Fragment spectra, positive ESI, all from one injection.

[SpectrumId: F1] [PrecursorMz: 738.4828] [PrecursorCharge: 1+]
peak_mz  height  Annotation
59.049  9  C3H7O+
73.029  2
73.065  2
85.065  2
87.044  19  C4H7O2+
89.060  100  C4H9O2+
101.060  4  C5H9O2+
103.075  5  C5H11O2+
107.070  1
117.091  1
129.091  2
131.070  4
133.086  53  C6H13O3+
147.101  4  C7H15O3+
175.096  3
177.112  9  C8H17O4+
191.128  2
721.457  2
738.484  10  C33H72NO16+ precursor
Annotation: C33H72NO16+; most likely C33H68O16 as [M+NH4]+. No structure assigned. Likely class: Organooxygen compounds. Confidence 0.81. Retention 4.6 min.
Candidates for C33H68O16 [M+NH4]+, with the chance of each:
CCCOCCOCCOCCOCCOCCOCCOCCOCCOCCOCCOCCOCCOCCOCCOCCO, p=0.20
other, p=0.80

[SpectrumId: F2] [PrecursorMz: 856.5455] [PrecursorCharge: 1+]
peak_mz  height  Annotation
59.050  3
70.065  1
73.029  3
73.065  2
85.065  1
87.044  22  C4H7O2+
89.060  100  C4H9O2+
103.075  2
107.070  2
117.090  1
129.091  2
130.086  1
131.070  4  C6H11O3+
133.086  51  C6H13O3+
175.097  3
177.112  10  C8H17O4+
447.346  2
856.548  2  C38H82NO19+ precursor
Annotation: Best ion formula, uncertain: C38H82NO19+. Confidence 0.66. Retention 4.6 min.
Candidates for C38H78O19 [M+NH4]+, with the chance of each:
CCC(CO)(COCCOCCOCCOCCOCCOCCOCCOCCO)COCCOCCOCCOCCOCCOCCOCCOCCO (in silico), p=0.08
OCCOCCOCCOCCOCCOCCOCCOCCOCCCCOCCOCCOCCOCCOCCOCCOCCOCCOCCO, p=0.04
other, p=0.88

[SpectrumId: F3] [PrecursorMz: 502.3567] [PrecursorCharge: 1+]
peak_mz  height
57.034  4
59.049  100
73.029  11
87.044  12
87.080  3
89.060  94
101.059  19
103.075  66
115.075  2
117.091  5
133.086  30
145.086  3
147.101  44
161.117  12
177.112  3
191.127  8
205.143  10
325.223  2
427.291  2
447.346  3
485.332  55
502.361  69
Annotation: Low-mass fragments fit 161.117 C8H17O3+, 147.101 C7H15O3+, 133.086 C6H13O3+, 117.091 C6H13O2+, 103.075 C5H11O2+, 101.059 C5H9O2+, 89.060 C4H9O2+, 87.044 C4H7O2+, 73.029 C3H5O2+, 59.049 C3H7O+. Commonly read as 133.086 (polyethylene glycol unit), 89.060 (polyethylene glycol unit), though other structures fit. No confident formula. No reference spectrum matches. Retention 4.6 min.

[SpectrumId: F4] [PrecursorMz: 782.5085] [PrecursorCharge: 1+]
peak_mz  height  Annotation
59.049  8  C3H7O+
73.028  3
73.065  3
85.065  2
87.044  19  C4H7O2+
89.060  100  C4H9O2+
101.060  4
103.075  4  C5H11O2+
107.070  1
117.091  1
129.091  2
131.070  4
131.106  1
133.086  55  C6H13O3+
147.101  4  C7H15O3+
175.096  2
177.112  9  C8H17O4+
191.127  2
447.345  1
782.508  6  C35H76NO17+ precursor
Annotation: Best ion formula, uncertain: C35H76NO17+. Confidence 0.63. Retention 4.7 min.

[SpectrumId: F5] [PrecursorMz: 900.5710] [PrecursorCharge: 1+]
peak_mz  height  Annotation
59.049  2
70.065  3
73.029  2
85.065  1
87.044  26  C4H7O2+
89.060  100  C4H9O2+
107.070  2
117.091  2
131.070  6  C6H11O3+
133.086  53  C6H13O3+
134.029  1
175.095  2
177.112  8  C8H17O4+
384.841  2
447.342  2
604.947  2
Annotation: Best ion formula, uncertain: C40H86NO20+. Confidence 0.51. Retention 4.7 min.

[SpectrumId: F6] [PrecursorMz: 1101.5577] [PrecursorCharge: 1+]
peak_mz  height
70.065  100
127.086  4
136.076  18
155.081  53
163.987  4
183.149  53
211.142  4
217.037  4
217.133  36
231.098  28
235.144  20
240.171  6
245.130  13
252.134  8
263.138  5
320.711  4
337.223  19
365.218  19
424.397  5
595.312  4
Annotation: Low-mass fragments fit 155.081 C7H11N2O2+, 136.076 C8H10NO+, 70.065 C4H8N+. Commonly read as 136.076 (tyrosine immonium), 70.065 (proline immonium), though other structures fit. No confident formula. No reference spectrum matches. Retention 4.7 min.

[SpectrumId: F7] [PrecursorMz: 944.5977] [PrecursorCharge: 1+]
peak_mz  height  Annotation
59.049  3
73.029  3
73.065  3
87.044  27  C4H7O2+
89.060  100  C4H9O2+
101.059  1
107.070  3
131.070  5  C6H11O3+
133.086  50  C6H13O3+
175.096  1
177.112  10  C8H17O4+
447.343  1
Annotation: Best ion formula, uncertain: C42H90NO21+. Confidence 0.61. Retention 4.7 min.

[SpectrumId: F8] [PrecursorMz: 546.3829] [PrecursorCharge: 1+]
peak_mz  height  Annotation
57.034  2
59.049  48  C3H7O+
73.029  4  C3H5O2+
85.065  2
87.044  10  C4H7O2+
87.080  2
89.060  100  C4H9O2+
101.059  12  C5H9O2+
103.075  36  C5H11O2+
107.070  2
117.091  2
129.091  2
131.070  2
133.086  40  C6H13O3+
145.085  3
147.101  31  C7H15O3+
161.117  5  C8H17O3+
177.112  4
191.127  9  C9H19O4+
205.143  5  C10H21O4+
529.357  21  C25H53O11+ (loss of NH3)
546.385  46  C25H56NO11+ precursor
Annotation: Best ion formula, uncertain: C25H56NO11+. Confidence 0.61. Retention 4.8 min.
Candidates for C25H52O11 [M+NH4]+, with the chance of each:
CCCCOCCOCCOCCOCCOCCOCCOCCOCCOCCOCCOC, p=0.24
other, p=0.76

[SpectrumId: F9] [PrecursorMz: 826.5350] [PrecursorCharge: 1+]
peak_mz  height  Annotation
59.049  7  C3H7O+
73.029  2
73.065  2
85.065  2
87.044  18  C4H7O2+
89.060  100  C4H9O2+
101.059  3
103.075  3
107.070  1
117.091  1
129.091  2
131.070  4  C6H11O3+
133.086  51  C6H13O3+
147.101  4
175.096  2
177.112  10  C8H17O4+
191.128  1
447.347  2
826.535  3  C37H80NO18+ precursor
Annotation: C37H80NO18+; most likely C37H76O18 as [M+NH4]+. No structure assigned. Likely class: Organooxygen compounds. Confidence 0.76. Retention 4.8 min.
Candidates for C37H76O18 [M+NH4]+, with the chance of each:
CCCOCCOCCOCCOCCOCCOCCOCCOCCOCCOCCOCCOCCOCCOCCOCCOCCOCCO, p=0.30
other, p=0.70

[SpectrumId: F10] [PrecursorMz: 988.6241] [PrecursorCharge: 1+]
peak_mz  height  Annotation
59.050  3
70.065  2
73.029  2
75.040  1
87.044  21  C4H7O2+
89.060  100  C4H9O2+
101.060  2
131.070  3
133.086  46  C6H13O3+
140.860  1
177.112  7  C8H17O4+
306.224  1
542.058  2
635.909  2
Annotation: Best ion formula, uncertain: C44H94NO22+. Confidence 0.52. Retention 4.8 min.
Candidates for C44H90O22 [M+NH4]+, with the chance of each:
OCCOCCOCCOCCOCCOCCOCCOCCOCCOCCOCCCCOCCOCCOCCOCCOCCOCCOCCOCCOCCOCCO, p=0.08
CCOCCOCCOCCOCCOCCOCCOCCOCCOCCOCCOCCOCCOCCOCCOCCOCCOCCOCCOCCOCCOCCO (in silico), p=0.08
other, p=0.84

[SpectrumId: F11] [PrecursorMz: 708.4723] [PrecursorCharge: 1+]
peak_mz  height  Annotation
59.049  12  C3H7O+
73.029  3
73.065  2
85.065  2
87.044  14  C4H7O2+
89.060  100  C4H9O2+
101.059  5  C5H9O2+
103.075  6  C5H11O2+
107.070  1
117.090  1
129.090  2
131.070  4
133.086  55  C6H13O3+
147.101  7  C7H15O3+
175.096  2
177.112  11  C8H17O4+
191.127  3
447.345  1
691.446  2
708.473  12  C32H70NO15+ precursor
Annotation: C32H70NO15+; most likely C32H66O15 as [M+NH4]+. No structure assigned. Likely class: Organooxygen compounds. Confidence 0.85. Retention 4.8 min.

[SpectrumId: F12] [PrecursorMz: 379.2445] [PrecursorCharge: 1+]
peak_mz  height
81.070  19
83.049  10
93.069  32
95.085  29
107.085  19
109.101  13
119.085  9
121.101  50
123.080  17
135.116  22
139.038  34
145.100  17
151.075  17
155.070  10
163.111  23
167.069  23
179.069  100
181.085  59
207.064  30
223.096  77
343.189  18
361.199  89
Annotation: Low-mass fragments fit 163.111 C11H15O+, 155.070 C8H11O3+, 145.100 C11H13+, 139.038 C7H7O3+, 135.116 C10H15+, 123.080 C8H11O+, 121.101 C9H13+, 119.085 C9H11+, 109.101 C8H13+, 107.085 C8H11+, 95.085 C7H11+, 93.069 C7H9+, 83.049 C5H7O+, 81.070 C6H9+. No confident formula. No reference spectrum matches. Retention 4.8 min.

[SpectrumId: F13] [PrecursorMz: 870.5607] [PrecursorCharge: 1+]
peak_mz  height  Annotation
59.049  6  C3H7O+
73.029  2
73.065  3
85.065  2
87.044  20  C4H7O2+
89.060  100  C4H9O2+
101.059  4
103.075  3
107.070  2
117.091  2
129.091  2
131.070  4  C6H11O3+
133.086  53  C6H13O3+
147.101  3
175.096  2
177.112  11  C8H17O4+
191.127  1
447.347  2
870.562  2  C39H84NO19+ precursor
Annotation: Best ion formula, uncertain: C39H84NO19+. Confidence 0.51. Retention 4.9 min.
Candidates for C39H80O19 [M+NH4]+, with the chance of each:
CCCOCCOCCOCCOCCOCCOCCOCCOCCOCCOCCOCCOCCOCCOCCOCCOCCOCCOCCO, p=0.09
COCCOCCOCCOCCOCC(CCOCCOCCOCCOCCO)(CCOCCOCCOCCOCCO)COCCOCCOCCOC, p=0.04
other, p=0.87

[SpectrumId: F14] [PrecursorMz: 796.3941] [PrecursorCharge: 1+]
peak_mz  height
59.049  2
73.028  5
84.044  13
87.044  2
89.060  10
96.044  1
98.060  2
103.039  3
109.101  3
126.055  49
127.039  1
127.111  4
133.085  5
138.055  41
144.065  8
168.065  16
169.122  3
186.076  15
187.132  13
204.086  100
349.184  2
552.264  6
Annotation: Low-mass fragments fit 168.065 C8H10NO3+, 144.065 C6H10NO3+, 138.055 C7H8NO2+, 126.055 C6H8NO2+, 89.060 C4H9O2+, 84.044 C4H6NO+. No confident formula. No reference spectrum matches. Retention 4.9 min.

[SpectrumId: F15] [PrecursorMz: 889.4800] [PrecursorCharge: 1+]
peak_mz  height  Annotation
70.065  100  C4H8N+
72.081  6  C4H10N+
86.096  2
120.080  6  C8H10N+
127.086  12  C6H11N2O+
136.075  19  C8H10NO+
155.081  28  C7H11N2O2+
169.133  1
183.149  6  C10H19N2O+
217.133  31  C13H17N2O+
229.154  71  C11H21N2O3+
233.128  1
235.143  12  C13H19N2O2+
245.128  13  C14H17N2O2+
252.134  4
261.121  1
263.138  10  C14H19N2O3+
286.175  17  C13H24N3O4+
337.222  3
360.192  4
365.219  1
383.228  45
Annotation: [M+H]+ of C46H64N8O10; a weak lead is CCC(C)C(NC(=O)C1CCCN1C(=O)CNC(=O)C1CCCN1C(=O)C(Cc1ccccc1)NC(=O)C1CCCN1C(=O)C(Cc1ccc(O)cc1)NC(=O)C(N)C(C)C)C(=O)O or something close to it. Confidence 0.52. Retention 4.9 min.
Candidates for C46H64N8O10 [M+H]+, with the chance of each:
CCC(C)C(NC(=O)C1CCCN1C(=O)CNC(=O)C1CCCN1C(=O)C(Cc1ccccc1)NC(=O)C1CCCN1C(=O)C(Cc1ccc(O)cc1)NC(=O)C(N)C(C)C)C(=O)O, p=0.23
CCC(C)C(NC(=O)C1CCCN1C(=O)CNC(=O)C1CCCN1C(=O)C(Cc1ccccc1)NC(=O)C1CCCN1C(=O)C(NC(=O)C(N)Cc1ccc(O)cc1)C(C)C)C(=O)O (in silico), p=0.03
other, p=0.74

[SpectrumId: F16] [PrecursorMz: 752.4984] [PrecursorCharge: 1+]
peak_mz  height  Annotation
59.049  14  C3H7O+
73.029  3
73.065  2
85.065  2
87.044  16  C4H7O2+
87.080  1
89.060  100  C4H9O2+
101.059  6  C5H9O2+
103.075  6  C5H11O2+
107.070  1
117.091  1
129.091  3
131.070  3
131.106  1
133.086  53  C6H13O3+
145.085  1
147.101  7  C7H15O3+
175.096  2
177.112  9  C8H17O4+
191.127  3
735.476  2
752.499  8  C34H74NO16+ precursor
Annotation: C34H74NO16+; most likely C34H70O16 as [M+NH4]+. No structure assigned. Confidence 0.83. Retention 4.9 min.

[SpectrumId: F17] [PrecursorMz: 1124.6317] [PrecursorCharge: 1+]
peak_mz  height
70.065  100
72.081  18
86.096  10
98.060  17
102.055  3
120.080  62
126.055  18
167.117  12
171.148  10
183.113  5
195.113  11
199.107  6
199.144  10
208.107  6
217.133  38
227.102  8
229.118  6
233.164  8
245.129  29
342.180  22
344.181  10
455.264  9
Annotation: Low-mass fragments fit 167.117 C9H15N2O+, 126.055 C6H8NO2+, 120.080 C8H10N+, 98.060 C5H8NO+, 86.096 C5H12N+, 72.081 C4H10N+, 70.065 C4H8N+. Commonly read as 120.080 (phenylalanine immonium), 70.065 (proline immonium), though other structures fit. No confident formula. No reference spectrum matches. Retention 4.9 min.

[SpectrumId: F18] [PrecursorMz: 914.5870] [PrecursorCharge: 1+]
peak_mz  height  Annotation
59.049  7  C3H7O+
73.029  3
73.065  2
85.065  1
87.044  23  C4H7O2+
89.060  100  C4H9O2+
101.060  3
103.075  3
107.070  2
117.091  2
127.076  1
129.091  2
131.070  5  C6H11O3+
133.086  51  C6H13O3+
147.101  3
175.096  2
177.112  9  C8H17O4+
447.346  2
Annotation: Best ion formula, uncertain: C41H88NO20+. Confidence 0.51. Retention 4.9 min.
Candidates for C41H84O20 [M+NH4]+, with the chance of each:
CCCOCCOCCOCCOCCOCCOCCOCCOCCOCCOCCOCCOCCOCCOCCOCCOCCOCCOCCOCCO, p=0.24
other, p=0.76

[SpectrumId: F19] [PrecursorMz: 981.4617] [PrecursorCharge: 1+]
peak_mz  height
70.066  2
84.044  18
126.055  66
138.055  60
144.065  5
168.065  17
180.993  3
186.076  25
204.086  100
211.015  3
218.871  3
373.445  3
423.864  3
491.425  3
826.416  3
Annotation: Low-mass fragments fit 168.065 C8H10NO3+, 144.065 C6H10NO3+, 138.055 C7H8NO2+, 126.055 C6H8NO2+, 84.044 C4H6NO+. Commonly read as 84.044 (glutamate or glutamine fragment), though other structures fit. No confident formula. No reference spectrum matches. Retention 4.9 min.

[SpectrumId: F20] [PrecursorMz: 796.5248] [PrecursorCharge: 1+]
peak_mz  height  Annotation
59.049  15  C3H7O+
73.028  5  C3H5O2+
73.065  2
85.065  2
87.044  16  C4H7O2+
87.080  2
89.060  100  C4H9O2+
101.060  5  C5H9O2+
103.075  8  C5H11O2+
107.070  2
117.091  1
129.090  2
131.070  3
133.086  49  C6H13O3+
147.101  7  C7H15O3+
175.096  2
177.112  9  C8H17O4+
191.127  3
447.346  1
796.524  6  C36H78NO17+ precursor
Annotation: C36H78NO17+; most likely C36H74O17 as [M+NH4]+. No structure assigned. Likely class: Organooxygen compounds. Confidence 0.79. Retention 5.0 min.

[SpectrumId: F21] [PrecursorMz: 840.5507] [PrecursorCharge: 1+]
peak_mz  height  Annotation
59.049  13  C3H7O+
73.029  6  C3H5O2+
73.065  2
85.065  2
87.044  18  C4H7O2+
87.080  1
89.060  100  C4H9O2+
101.059  6  C5H9O2+
103.075  8  C5H11O2+
107.070  2
117.091  2
129.090  3
131.070  4
133.086  51  C6H13O3+
147.101  7  C7H15O3+
175.096  1
177.112  8  C8H17O4+
191.127  2
447.344  2
840.552  3  C38H82NO18+ precursor
Annotation: Best ion formula, uncertain: C38H82NO18+. Confidence 0.57. Retention 5.0 min.

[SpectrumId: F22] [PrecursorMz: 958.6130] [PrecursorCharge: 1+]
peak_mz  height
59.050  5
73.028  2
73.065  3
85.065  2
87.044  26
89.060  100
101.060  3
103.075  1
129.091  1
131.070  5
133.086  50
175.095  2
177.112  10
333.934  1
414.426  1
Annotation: Low-mass fragments fit 133.086 C6H13O3+, 131.070 C6H11O3+, 89.060 C4H9O2+, 87.044 C4H7O2+, 59.050 C3H7O+. Commonly read as 133.086 (polyethylene glycol unit), 89.060 (polyethylene glycol unit), though other structures fit. No confident formula. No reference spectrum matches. Retention 5.0 min.

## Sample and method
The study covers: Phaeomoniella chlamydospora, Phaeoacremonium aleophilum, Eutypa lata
MS platform: Q Exactive
Sample: material: fungal culture extract
Data set: Fungal Siderophores
Keywords: Wine, Fungus, Siderophore
